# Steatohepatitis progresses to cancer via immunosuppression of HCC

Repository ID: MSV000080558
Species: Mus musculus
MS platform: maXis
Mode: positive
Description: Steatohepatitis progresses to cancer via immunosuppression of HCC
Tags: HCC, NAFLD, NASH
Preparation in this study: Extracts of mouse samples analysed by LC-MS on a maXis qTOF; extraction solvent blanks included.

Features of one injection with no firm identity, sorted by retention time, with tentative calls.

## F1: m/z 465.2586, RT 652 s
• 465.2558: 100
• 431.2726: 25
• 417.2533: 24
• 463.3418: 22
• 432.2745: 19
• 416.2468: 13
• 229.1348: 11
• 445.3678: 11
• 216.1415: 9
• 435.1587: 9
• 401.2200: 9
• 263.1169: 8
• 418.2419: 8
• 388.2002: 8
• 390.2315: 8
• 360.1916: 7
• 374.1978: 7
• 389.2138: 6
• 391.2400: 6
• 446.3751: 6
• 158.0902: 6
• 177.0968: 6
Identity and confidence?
Neutral losses: H2S to 431.2726, CH4S to 417.2533, C3H9NO2 to 374.1978.

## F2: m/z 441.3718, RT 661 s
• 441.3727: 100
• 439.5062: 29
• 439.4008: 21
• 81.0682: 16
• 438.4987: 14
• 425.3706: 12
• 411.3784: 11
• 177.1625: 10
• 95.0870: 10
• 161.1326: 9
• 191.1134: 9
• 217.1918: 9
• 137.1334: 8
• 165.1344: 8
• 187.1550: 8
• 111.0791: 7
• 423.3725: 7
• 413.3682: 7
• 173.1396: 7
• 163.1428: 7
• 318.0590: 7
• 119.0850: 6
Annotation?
Ion formula probably C30H49O2+. A better scan would help confirm this. Much of the strong signal is not assigned to this ion.

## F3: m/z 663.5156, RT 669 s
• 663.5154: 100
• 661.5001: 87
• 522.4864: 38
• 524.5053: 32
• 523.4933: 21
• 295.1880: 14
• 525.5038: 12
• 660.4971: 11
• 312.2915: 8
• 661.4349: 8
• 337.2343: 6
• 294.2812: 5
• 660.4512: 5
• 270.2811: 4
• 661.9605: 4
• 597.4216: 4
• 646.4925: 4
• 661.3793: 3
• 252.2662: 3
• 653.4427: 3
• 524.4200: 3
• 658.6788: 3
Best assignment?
Tentative formulas, best first: C35H71N2O9+ 0.26.

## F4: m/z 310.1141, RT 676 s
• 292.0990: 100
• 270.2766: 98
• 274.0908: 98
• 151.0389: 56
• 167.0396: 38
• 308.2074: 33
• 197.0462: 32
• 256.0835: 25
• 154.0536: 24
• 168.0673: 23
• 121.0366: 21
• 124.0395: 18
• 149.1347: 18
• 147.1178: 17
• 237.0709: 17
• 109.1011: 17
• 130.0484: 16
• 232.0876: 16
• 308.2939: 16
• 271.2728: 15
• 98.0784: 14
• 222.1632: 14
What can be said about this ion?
The ion is C11H20NO9+.

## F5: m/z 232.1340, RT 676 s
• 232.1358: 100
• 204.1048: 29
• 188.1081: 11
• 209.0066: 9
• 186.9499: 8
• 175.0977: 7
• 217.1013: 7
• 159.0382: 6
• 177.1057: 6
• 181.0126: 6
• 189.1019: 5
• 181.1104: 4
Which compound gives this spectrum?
Ion formula probably C14H18NO2+.

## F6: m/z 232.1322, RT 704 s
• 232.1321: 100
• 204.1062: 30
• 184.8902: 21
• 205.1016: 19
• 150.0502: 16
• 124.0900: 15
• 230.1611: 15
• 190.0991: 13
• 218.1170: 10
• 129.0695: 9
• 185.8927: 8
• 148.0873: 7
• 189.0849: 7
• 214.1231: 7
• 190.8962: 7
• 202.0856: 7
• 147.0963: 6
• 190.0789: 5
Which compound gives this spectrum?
Ion formula probably C14H18NO2+. A better scan would help confirm this.

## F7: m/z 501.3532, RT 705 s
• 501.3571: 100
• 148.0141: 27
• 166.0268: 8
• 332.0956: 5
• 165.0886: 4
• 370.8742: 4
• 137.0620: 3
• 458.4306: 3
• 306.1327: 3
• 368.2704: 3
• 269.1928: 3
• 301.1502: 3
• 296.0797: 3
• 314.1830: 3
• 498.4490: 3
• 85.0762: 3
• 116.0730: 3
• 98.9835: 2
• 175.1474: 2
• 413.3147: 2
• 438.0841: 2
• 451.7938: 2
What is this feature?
Ion formula probably C29H50NaO5+. Another ion of the same compound would help confirm this. (p = 0.71)

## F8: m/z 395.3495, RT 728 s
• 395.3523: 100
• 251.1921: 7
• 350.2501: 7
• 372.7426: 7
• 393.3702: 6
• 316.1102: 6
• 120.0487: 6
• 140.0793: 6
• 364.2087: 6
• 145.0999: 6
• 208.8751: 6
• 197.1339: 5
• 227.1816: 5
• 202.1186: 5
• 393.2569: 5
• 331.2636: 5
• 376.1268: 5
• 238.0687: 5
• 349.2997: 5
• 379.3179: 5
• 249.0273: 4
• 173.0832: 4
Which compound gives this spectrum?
Ion formula probably C25H47O3+. Another ion of the same compound would help confirm this.
